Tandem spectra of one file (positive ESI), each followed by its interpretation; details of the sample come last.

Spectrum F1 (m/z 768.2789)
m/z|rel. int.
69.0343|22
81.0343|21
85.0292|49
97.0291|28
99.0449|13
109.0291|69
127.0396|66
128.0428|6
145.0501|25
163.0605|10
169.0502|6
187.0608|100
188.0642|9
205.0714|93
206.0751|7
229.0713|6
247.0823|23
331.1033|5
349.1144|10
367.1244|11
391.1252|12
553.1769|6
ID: [M+NH4]+ of C28H46O23; a weak lead is CC(=O)OCC1OC(O)C(O)C(OC2OC(CO)C(O)C(OC3OC(CO)C(O)C(OC(C)=O)C3OC3OC(CO)C(O)C(O)C3O)C2O)C1O or something close to it. RT = 0.8 min.
Peak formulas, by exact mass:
  m/z 391.1252 C16H23O11+
  m/z 367.1244 C14H23O11+
  m/z 349.1144 C14H21O10+
  m/z 331.1033 C14H19O9+
  m/z 247.0823 C10H15O7+
  m/z 229.0713 C10H13O6+
  m/z 205.0714 C8H13O6+
  m/z 187.0608 C8H11O5+
  m/z 169.0502 C8H9O4+
  m/z 163.0605 C6H11O5+
  m/z 145.0501 C6H9O4+
  m/z 127.0396 C6H7O3+
  m/z 109.0291 C6H5O2+
  m/z 99.0449 C5H7O2+
  m/z 97.0291 C5H5O2+
  m/z 85.0292 C4H5O2+
  m/z 81.0343 C5H5O+
  m/z 69.0343 C4H5O+

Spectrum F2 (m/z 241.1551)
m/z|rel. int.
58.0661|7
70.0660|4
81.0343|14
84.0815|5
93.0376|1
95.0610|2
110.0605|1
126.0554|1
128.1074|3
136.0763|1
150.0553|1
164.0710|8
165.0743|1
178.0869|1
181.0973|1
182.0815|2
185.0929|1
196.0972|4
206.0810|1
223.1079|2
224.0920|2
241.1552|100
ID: Best ion formula, uncertain: C12H21N2O3+. RT = 0.9 min.
Peak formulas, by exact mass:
  m/z 241.1552 precursor
  m/z 196.0972 C10H14NO3+ (C2H7N lost)
  m/z 185.0929 C8H13N2O3+ (C4H8 lost)
  m/z 182.0815 C9H12NO3+ (C3H9N lost)
  m/z 181.0973 C9H13N2O2+ (C3H8O lost)
  m/z 178.0869 C10H12NO2+ (C2H9NO lost)
  m/z 164.0710 C9H10NO2+ (C3H11NO lost)
  m/z 136.0763 C8H10NO+
  m/z 128.1074 C7H14NO+
  m/z 126.0554 C6H8NO2+
  m/z 110.0605 C6H8NO+
  m/z 95.0610 C5H7N2+
  m/z 84.0815 C5H10N+
  m/z 81.0343 C5H5O+
  m/z 70.0660 C4H8N+
  m/z 58.0661 C3H8N+

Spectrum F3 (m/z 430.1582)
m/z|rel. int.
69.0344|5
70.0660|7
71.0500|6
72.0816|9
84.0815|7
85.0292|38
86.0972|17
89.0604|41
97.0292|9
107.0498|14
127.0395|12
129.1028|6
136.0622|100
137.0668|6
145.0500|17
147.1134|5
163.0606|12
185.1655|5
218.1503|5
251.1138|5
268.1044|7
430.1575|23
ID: Best ion formula, uncertain: C16H24N5O9+. RT = 0.9 min.
Ranked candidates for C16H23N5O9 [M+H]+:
  8% Nc1ncnc2c1ncn2C1OC(CO)C(OC2OC(CO)C(O)C(O)C2O)C1O
  3% Nc1ncnc2c1ncn2C1OC(COC2OC(CO)C(O)C(O)C2O)C(O)C1O (in silico)
  89% none of these
Peak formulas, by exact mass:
  m/z 430.1575 precursor
  m/z 268.1044 C9H18NO8+
  m/z 251.1138 C10H19O7+
  m/z 218.1503 C9H20N3O3+
  m/z 185.1655 C10H21N2O+
  m/z 163.0606 C6H11O5+
  m/z 147.1134 C6H15N2O2+
  m/z 145.0500 C6H9O4+
  m/z 136.0622 C5H6N5+
  m/z 129.1028 C6H13N2O+
  m/z 127.0395 C6H7O3+
  m/z 107.0498 C7H7O+
  m/z 97.0292 C5H5O2+
  m/z 89.0604 C4H9O2+
  m/z 86.0972 C5H12N+
  m/z 85.0292 C4H5O2+
  m/z 84.0815 C5H10N+
  m/z 72.0816 C4H10N+
  m/z 71.0500 C4H7O+
  m/z 70.0660 C4H8N+
  m/z 69.0344 C4H5O+

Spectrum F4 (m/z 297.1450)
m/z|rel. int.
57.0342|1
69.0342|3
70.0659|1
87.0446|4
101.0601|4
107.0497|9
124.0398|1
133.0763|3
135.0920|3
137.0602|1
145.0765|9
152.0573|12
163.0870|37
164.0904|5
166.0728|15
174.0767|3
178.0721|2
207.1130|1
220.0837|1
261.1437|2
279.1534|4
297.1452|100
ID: Best ion formula, uncertain: C14H21N2O5+. Another ion of the same compound would help confirm this. RT = 0.9 min.
Peak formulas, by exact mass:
  m/z 297.1452 precursor
  m/z 178.0721 C6H12NO5+
  m/z 174.0767 C7H12NO4+
  m/z 166.0728 C5H12NO5+
  m/z 163.0870 C9H11N2O+
  m/z 145.0765 C9H9N2+
  m/z 135.0920 C8H11N2+
  m/z 133.0763 C8H9N2+
  m/z 107.0497 C7H7O+
  m/z 101.0601 C5H9O2+
  m/z 87.0446 C4H7O2+
  m/z 69.0342 C4H5O+

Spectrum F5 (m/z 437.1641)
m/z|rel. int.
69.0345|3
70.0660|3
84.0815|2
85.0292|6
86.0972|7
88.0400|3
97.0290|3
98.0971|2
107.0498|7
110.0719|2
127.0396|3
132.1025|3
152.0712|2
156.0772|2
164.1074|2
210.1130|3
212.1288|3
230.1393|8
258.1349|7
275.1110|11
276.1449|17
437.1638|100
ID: Mass differences fit C6H10O5 to 275.1110. Fragments with one fitting formula: 164.1074 C10H14NO+, 156.0772 C6H10N3O2+, 152.0712 C8H10NO2+, 132.1025 C6H14NO2+, 127.0396 C6H7O3+, 110.0719 C5H8N3+, 107.0498 C7H7O+, 98.0971 C6H12N+, 97.0290 C5H5O2+, 88.0400 C3H6NO2+, 86.0972 C5H12N+, 85.0292 C4H5O2+, 84.0815 C5H10N+, 70.0660 C4H8N+. No formula scored well. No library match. RT = 0.9 min

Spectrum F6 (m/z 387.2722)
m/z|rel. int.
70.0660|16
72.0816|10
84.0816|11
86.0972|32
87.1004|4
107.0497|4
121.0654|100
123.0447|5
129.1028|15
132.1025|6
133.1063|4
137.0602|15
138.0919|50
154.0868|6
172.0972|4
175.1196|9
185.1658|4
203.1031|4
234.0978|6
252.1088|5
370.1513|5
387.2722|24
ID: Formula candidates: C17H35N6O4+, score 0.74. If right, neutral C17H34N6O4, [M+H]+. Under C17H35N6O4+: assigned ions: 203.1031 C8H15N2O4+, 175.1196 C6H15N4O2+, 172.0972 C8H14NO3+, 154.0868 C8H12NO2+, 138.0919 C8H12NO+, 137.0602 C8H9O2+, 132.1025 C6H14NO2+, 129.1028 C6H13N2O+, 123.0447 C7H7O2+, 121.0654 C8H9O+, 107.0497 C7H7O+, 86.0972 C5H12N+, 84.0816 C5H10N+, 72.0816 C4H10N+, 70.0660 C4H8N+. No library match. RT = 0.9 min

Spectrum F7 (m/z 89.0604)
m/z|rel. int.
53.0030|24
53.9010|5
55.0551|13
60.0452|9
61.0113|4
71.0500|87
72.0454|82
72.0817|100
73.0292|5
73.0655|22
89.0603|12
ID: Mass differences fit H2O to 71.0500. Fragments with one fitting formula: 73.0655 C4H9O+, 73.0292 C3H5O2+, 71.0500 C4H7O+, 60.0452 C2H6NO+, 55.0551 C4H7+. No formula scored well. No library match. RT = 0.9 min

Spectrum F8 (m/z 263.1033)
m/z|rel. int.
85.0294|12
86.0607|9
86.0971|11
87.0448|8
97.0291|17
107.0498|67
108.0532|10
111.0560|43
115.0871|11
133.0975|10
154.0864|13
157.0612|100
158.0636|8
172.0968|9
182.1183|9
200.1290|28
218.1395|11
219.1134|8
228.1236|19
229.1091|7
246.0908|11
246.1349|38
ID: Formula candidates: C13H15N2O4+, score 0.92. If right, neutral C13H14N2O4, [M+H]+. Under C13H15N2O4+: peaks explained: 219.1134 C12H15N2O2+, 157.0612 C6H9N2O3+, 154.0864 C8H12NO2+, 115.0871 C5H11N2O+, 111.0560 C5H7N2O+, 107.0498 C7H7O+, 97.0291 C5H5O2+, 87.0448 C4H7O2+, 86.0607 C4H8NO+, 85.0294 C4H5O2+. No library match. RT = 0.9 min

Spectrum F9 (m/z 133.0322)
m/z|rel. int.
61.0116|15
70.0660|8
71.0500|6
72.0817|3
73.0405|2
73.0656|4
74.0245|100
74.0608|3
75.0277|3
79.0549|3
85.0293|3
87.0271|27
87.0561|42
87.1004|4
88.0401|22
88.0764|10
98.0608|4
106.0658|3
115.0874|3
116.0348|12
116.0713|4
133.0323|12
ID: Best ion formula, uncertain: C5H9O2S+. Another ion of the same compound would help confirm this. Much of the strong signal is not assigned to this ion. RT = 0.9 min

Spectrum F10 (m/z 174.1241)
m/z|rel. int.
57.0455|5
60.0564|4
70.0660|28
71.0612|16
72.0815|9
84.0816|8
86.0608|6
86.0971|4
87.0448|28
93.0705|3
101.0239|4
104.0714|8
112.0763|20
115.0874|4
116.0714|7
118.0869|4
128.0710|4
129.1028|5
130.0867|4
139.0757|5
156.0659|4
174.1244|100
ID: C7H16N3O2+; most likely C7H15N3O2 as [M+H]+. No structure assigned. RT = 0.9 min.
Peak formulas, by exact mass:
  m/z 174.1244 precursor
  m/z 130.0867 C6H12NO2+ (CH4N2 lost)
  m/z 129.1028 C6H13N2O+ (CH3NO lost)
  m/z 128.0710 C6H10NO2+ (CH6N2 lost)
  m/z 118.0869 C5H12NO2+ (C2H4N2 lost)
  m/z 116.0714 C5H10NO2+ (C2H6N2 lost)
  m/z 115.0874 C5H11N2O+ (C2H5NO lost)
  m/z 112.0763 C6H10NO+ (CH6N2O lost)
  m/z 104.0714 C4H10NO2+ (C3H6N2 lost)
  m/z 87.0448 C4H7O2+ (C3H9N3 lost)
  m/z 86.0971 C5H12N+ (C2H4N2O2 lost)
  m/z 86.0608 C4H8NO+ (C3H8N2O lost)
  m/z 84.0816 C5H10N+ (C2H6N2O2 lost)
  m/z 72.0815 C4H10N+
  m/z 71.0612 C3H7N2+
  m/z 70.0660 C4H8N+
  m/z 57.0455 C2H5N2+

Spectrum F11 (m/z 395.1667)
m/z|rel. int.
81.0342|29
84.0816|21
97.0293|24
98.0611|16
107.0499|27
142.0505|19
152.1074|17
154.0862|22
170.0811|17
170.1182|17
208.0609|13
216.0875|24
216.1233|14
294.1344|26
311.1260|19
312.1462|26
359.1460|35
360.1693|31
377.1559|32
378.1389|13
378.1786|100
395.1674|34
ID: C15H27N2O10+; most likely C15H26N2O10 as [M+H]+. No structure assigned. RT = 0.8 min.
Peak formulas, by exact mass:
  m/z 395.1674 precursor
  m/z 359.1460 C15H23N2O8+ (2 H2O lost)
  m/z 311.1260 C14H19N2O6+ (CH8O4 lost)
  m/z 216.1233 C10H18NO4+
  m/z 216.0875 C9H14NO5+
  m/z 208.0609 C10H10NO4+
  m/z 170.1182 C9H16NO2+
  m/z 154.0862 C8H12NO2+
  m/z 152.1074 C9H14NO+
  m/z 142.0505 C6H8NO3+
  m/z 107.0499 C7H7O+
  m/z 98.0611 C5H8NO+
  m/z 97.0293 C5H5O2+
  m/z 84.0816 C5H10N+
  m/z 81.0342 C5H5O+

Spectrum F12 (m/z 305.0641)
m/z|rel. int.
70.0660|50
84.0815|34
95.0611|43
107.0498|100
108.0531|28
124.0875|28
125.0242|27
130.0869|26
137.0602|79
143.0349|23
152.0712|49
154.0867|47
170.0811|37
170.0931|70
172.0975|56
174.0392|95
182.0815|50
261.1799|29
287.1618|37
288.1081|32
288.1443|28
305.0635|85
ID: Fragments with one fitting formula: 172.0975 C8H14NO3+, 170.0931 C7H12N3O2+, 154.0867 C8H12NO2+, 152.0712 C8H10NO2+, 143.0349 C6H7O4+, 130.0869 C6H12NO2+, 125.0242 C6H5O3+, 124.0875 C6H10N3+, 107.0498 C7H7O+, 95.0611 C5H7N2+, 84.0815 C5H10N+, 70.0660 C4H8N+. No formula scored well. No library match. RT = 0.9 min

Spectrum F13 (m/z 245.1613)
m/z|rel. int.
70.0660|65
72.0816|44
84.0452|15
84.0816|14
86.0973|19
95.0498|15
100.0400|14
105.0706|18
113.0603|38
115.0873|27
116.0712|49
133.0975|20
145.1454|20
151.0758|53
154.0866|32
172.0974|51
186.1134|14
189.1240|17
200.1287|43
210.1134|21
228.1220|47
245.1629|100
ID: C10H21N4O3+; most likely C10H20N4O3 as [M+H]+. No structure assigned. This scan alone may not settle the call. RT = 0.9 min.
Peak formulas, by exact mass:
  m/z 245.1629 precursor
  m/z 189.1240 C8H17N2O3+ (C2H4N2 lost)
  m/z 186.1134 C9H16NO3+ (CH5N3 lost)
  m/z 172.0974 C8H14NO3+ (C2H7N3 lost)
  m/z 154.0866 C8H12NO2+ (C2H9N3O lost)
  m/z 145.1454 C6H17N4+
  m/z 133.0975 C5H13N2O2+
  m/z 116.0712 C5H10NO2+
  m/z 115.0873 C5H11N2O+
  m/z 113.0603 C6H9O2+
  m/z 105.0706 C8H9+
  m/z 100.0400 C4H6NO2+
  m/z 95.0498 C6H7O+
  m/z 86.0973 C5H12N+
  m/z 84.0816 C5H10N+
  m/z 84.0452 C4H6NO+
  m/z 72.0816 C4H10N+
  m/z 70.0660 C4H8N+

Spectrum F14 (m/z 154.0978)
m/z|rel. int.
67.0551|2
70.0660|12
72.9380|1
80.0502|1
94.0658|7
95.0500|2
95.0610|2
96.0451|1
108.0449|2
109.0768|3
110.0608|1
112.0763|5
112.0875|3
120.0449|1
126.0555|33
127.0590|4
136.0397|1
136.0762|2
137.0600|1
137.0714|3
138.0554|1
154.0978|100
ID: Ion formula C7H12N3O+; adduct and structure open. RT = 0.9 min

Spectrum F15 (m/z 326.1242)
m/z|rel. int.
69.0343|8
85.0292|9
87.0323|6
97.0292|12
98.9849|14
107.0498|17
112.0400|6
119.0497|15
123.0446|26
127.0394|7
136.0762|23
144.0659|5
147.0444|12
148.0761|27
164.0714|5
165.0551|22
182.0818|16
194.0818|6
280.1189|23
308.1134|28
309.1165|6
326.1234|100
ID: Ion formula C15H20NO7+; adduct and structure open. Class: Carboxylic acids and derivatives. RT = 0.9 min.
Peak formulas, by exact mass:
  m/z 326.1234 precursor
  m/z 280.1189 C14H18NO5+ (CH2O2 lost)
  m/z 194.0818 C10H12NO3+
  m/z 182.0818 C9H12NO3+
  m/z 165.0551 C9H9O3+
  m/z 164.0714 C9H10NO2+
  m/z 148.0761 C9H10NO+
  m/z 147.0444 C9H7O2+
  m/z 144.0659 C6H10NO3+
  m/z 136.0762 C8H10NO+
  m/z 127.0394 C6H7O3+
  m/z 123.0446 C7H7O2+
  m/z 119.0497 C8H7O+
  m/z 112.0400 C5H6NO2+
  m/z 107.0498 C7H7O+
  m/z 97.0292 C5H5O2+
  m/z 85.0292 C4H5O2+
  m/z 69.0343 C4H5O+

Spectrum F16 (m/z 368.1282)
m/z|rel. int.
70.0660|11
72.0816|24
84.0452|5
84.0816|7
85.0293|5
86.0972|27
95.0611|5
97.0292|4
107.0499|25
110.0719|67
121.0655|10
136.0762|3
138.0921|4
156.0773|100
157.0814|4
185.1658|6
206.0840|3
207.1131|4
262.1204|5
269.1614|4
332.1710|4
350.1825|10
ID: Formula candidates: C16H22N3O5S+, score 0.74. If right, neutral C16H21N3O5S, [M+H]+. Under C16H22N3O5S+: assigned ions: 262.1204 C13H16N3O3+, 207.1131 C11H15N2O2+, 156.0773 C6H10N3O2+, 121.0655 C8H9O+, 110.0719 C5H8N3+, 107.0499 C7H7O+, 97.0292 C5H5O2+, 95.0611 C5H7N2+, 86.0972 C5H12N+, 85.0293 C4H5O2+, 84.0816 C5H10N+, 84.0452 C4H6NO+, 72.0816 C4H10N+, 70.0660 C4H8N+. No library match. RT = 0.9 min

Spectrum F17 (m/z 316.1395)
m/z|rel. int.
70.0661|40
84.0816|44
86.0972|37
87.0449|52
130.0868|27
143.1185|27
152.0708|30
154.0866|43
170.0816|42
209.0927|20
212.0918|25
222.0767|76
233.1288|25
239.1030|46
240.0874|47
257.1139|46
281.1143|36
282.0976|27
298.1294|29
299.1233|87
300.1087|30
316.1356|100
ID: Mass differences fit H2O to 298.1294, C6H10O4 to 170.0816, C6H10O5 to 154.0866. Fragments with one fitting formula: 170.0816 C8H12NO3+, 154.0866 C8H12NO2+, 143.1185 C7H15N2O+, 130.0868 C6H12NO2+, 87.0449 C4H7O2+, 86.0972 C5H12N+, 84.0816 C5H10N+. No formula scored well. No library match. RT = 0.8 min

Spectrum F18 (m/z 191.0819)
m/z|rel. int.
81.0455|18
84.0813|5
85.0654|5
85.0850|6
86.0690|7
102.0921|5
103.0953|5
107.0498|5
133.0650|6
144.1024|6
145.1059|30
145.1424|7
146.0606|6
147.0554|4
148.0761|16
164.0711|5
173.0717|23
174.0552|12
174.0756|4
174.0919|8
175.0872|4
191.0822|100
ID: Best ion formula, uncertain: C10H11N2O2+. RT = 0.9 min.
Peak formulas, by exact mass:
  m/z 191.0822 precursor
  m/z 174.0552 C10H8NO2+ (NH3 lost)
  m/z 173.0717 C10H9N2O+ (H2O lost)
  m/z 164.0711 C9H10NO2+ (HCN lost)
  m/z 148.0761 C9H10NO+ (HNCO lost)
  m/z 147.0554 C8H7N2O+ (C2H4O lost)
  m/z 146.0606 C9H8NO+ (CH3NO lost)
  m/z 133.0650 C9H9O+ (CH2N2O lost)
  m/z 107.0498 C7H7O+ (C3H4N2O lost)
  m/z 81.0455 C4H5N2+

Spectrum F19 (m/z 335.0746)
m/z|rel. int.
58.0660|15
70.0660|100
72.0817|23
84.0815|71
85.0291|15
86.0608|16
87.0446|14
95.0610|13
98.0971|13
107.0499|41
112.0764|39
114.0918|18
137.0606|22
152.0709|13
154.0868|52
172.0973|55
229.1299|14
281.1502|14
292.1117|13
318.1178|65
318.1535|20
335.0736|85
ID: Fragments with one fitting formula: 154.0868 C8H12NO2+, 152.0709 C8H10NO2+, 137.0606 C8H9O2+, 114.0918 C6H12NO+, 112.0764 C6H10NO+, 107.0499 C7H7O+, 98.0971 C6H12N+, 95.0610 C5H7N2+, 87.0446 C4H7O2+, 86.0608 C4H8NO+, 85.0291 C4H5O2+, 84.0815 C5H10N+, 70.0660 C4H8N+. No formula scored well. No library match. RT = 0.9 min

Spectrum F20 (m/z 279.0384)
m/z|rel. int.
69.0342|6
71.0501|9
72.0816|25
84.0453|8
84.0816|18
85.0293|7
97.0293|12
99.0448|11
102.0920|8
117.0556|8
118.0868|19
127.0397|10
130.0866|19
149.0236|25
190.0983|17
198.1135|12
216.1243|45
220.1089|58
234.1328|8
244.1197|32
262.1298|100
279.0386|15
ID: Fragments with one fitting formula: 149.0236 C8H5O3+, 130.0866 C6H12NO2+, 127.0397 C6H7O3+, 117.0556 C5H9O3+, 99.0448 C5H7O2+, 97.0293 C5H5O2+, 85.0293 C4H5O2+, 84.0816 C5H10N+, 84.0453 C4H6NO+, 72.0816 C4H10N+, 69.0342 C4H5O+. No formula scored well. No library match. RT = 0.9 min

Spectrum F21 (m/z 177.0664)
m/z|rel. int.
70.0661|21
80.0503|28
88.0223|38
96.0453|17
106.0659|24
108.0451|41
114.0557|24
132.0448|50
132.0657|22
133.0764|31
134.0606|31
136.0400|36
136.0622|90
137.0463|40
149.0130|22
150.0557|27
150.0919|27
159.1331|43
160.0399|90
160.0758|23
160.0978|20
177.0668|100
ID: Ion formula C9H9N2O2+; adduct and structure open. RT = 0.9 min

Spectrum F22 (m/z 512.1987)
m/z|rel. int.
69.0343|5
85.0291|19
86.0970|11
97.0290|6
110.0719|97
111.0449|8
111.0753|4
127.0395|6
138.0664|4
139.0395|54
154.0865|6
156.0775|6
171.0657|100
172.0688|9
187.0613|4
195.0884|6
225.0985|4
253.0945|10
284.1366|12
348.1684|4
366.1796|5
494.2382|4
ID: [M+NH4]+ of C20H30O14; a weak lead is COc1cc(OC2OC(CO)C(O)C(O)C2O)cc(OC)c1OC1OC(CO)C(O)C(O)C1O or something close to it. RT = 0.8 min.
Peak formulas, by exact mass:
  m/z 225.0985 C8H17O7+
  m/z 195.0884 C7H15O6+
  m/z 187.0613 C8H11O5+
  m/z 171.0657 C8H11O4+
  m/z 154.0865 C8H12NO2+
  m/z 139.0395 C7H7O3+
  m/z 127.0395 C6H7O3+
  m/z 111.0449 C6H7O2+
  m/z 97.0290 C5H5O2+
  m/z 85.0291 C4H5O2+
  m/z 69.0343 C4H5O+

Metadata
Species: Cyrtopodium glutiniferum
Mass spectrometer: Q Exactive Plus
Preparation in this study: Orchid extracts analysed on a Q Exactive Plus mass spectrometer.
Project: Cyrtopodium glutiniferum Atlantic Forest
